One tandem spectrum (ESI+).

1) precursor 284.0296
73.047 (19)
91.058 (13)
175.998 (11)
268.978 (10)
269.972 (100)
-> Reads as inorganic or metal-containing ion. Retention 951 s.

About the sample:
Source given for the study: environmental samples
MS platform: Q Exactive
Method: LC-MS/MS positive mode, Q Exactive
Setting: CTD cast seawater
Material: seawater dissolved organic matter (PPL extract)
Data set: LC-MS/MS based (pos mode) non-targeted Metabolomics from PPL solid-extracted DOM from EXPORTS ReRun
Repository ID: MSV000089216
